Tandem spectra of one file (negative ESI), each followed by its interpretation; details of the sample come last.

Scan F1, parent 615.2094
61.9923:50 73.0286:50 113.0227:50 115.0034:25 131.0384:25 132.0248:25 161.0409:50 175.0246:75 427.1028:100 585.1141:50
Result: By mass alone: 115.0034 C4H3O4-, 73.0286 C3H5O2-. Formula: undetermined. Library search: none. Eluted at 6.5 min.

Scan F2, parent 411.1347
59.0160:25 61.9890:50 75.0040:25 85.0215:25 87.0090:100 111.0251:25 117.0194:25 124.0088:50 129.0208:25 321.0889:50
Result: By mass alone: 87.0090 C3H3O3-. Formula: undetermined. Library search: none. Eluted at 6.5 min.

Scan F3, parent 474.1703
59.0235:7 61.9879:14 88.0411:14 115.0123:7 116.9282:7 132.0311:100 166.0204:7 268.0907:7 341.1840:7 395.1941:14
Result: By mass alone: 88.0411 C3H6NO2-. Formula: undetermined. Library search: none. Eluted at 6.5 min.

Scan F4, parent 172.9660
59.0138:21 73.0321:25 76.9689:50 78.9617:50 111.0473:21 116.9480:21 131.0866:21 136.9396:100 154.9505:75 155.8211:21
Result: Formula: undetermined. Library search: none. Eluted at 6.5 min.

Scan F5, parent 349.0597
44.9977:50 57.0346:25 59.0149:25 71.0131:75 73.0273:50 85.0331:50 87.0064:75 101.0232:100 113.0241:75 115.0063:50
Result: By mass alone: 71.0131 C3H3O2-, 59.0149 C2H3O2-, 57.0346 C3H5O-. Formula: undetermined. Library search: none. Eluted at 6.5 min.

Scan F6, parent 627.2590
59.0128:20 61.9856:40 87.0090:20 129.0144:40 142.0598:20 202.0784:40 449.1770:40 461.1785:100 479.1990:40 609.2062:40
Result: By mass alone: 87.0090 C3H3O3-, 59.0128 C2H3O2-. Formula: undetermined. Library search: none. Eluted at 6.5 min.

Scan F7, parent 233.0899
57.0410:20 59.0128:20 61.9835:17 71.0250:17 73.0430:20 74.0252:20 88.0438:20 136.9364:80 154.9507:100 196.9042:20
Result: By mass alone: 74.0252 C2H4NO2-, 71.0250 C2H3N2O-, 59.0128 C2H3O2-. Formula: undetermined. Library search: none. Eluted at 6.5 min.

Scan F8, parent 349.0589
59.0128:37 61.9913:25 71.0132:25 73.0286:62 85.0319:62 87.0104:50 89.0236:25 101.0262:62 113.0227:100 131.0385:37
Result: By mass alone: 89.0236 C3H5O3-, 87.0104 C3H3O3-, 73.0286 C3H5O2-, 71.0132 C3H3O2-, 59.0128 C2H3O2-. Formula: undetermined. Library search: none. Eluted at 6.5 min.

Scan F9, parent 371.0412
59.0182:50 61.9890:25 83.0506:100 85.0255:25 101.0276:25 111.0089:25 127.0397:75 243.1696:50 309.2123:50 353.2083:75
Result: Formula: undetermined. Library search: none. The spectrum may be mixed. Eluted at 6.5 min.

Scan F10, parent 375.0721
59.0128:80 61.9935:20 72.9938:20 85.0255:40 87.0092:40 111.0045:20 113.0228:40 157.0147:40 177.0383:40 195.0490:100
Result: By mass alone: 87.0092 C3H3O3-, 72.9938 C2HO3-, 59.0128 C2H3O2-. Formula: undetermined. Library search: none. Eluted at 6.5 min.

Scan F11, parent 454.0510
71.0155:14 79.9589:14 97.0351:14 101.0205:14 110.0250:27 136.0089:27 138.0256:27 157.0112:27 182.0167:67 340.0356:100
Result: By mass alone: 71.0155 C3H3O2-. Formula: undetermined. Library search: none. Eluted at 6.6 min.

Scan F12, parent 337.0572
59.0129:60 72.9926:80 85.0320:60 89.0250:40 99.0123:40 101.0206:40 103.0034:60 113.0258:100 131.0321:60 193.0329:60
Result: By mass alone: 113.0258 C5H5O3-, 103.0034 C3H3O4-, 89.0250 C3H5O3-, 72.9926 C2HO3-, 59.0129 C2H3O2-. Formula: undetermined. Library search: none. Eluted at 6.6 min.

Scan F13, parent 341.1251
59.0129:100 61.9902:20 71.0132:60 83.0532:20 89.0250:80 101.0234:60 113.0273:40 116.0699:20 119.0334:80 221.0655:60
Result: Ion formula probably C16H21O8-. This spectrum alone may not be enough to confirm it. Eluted at 6.6 min.

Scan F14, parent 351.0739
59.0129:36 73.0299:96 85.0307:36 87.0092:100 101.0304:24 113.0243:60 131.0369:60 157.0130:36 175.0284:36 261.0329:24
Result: By mass alone: 87.0092 C3H3O3-, 85.0307 C4H5O2-, 73.0299 C3H5O2-, 59.0129 C2H3O2-. Formula: undetermined. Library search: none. Eluted at 6.6 min.

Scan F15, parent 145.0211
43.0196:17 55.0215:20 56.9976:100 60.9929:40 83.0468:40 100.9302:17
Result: Formula: undetermined. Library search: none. Eluted at 6.6 min.

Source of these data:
Organism: Haliotis discus hannai
Acquired on: ABI Sciex 5600 TripleTOF
Material: hepatopancreas
Acclimation: 30 °C for 62 days
Method: negative ion mode, HILIC
Treatment: 31 °C acute heat for 3 hours
Sample metadata: chromatography: HILIC; Acquity UPLC BEH Amide (100 x 2.1mm, 1.7µm); heat exposure: group H exposure to 31°C for 3hours
Data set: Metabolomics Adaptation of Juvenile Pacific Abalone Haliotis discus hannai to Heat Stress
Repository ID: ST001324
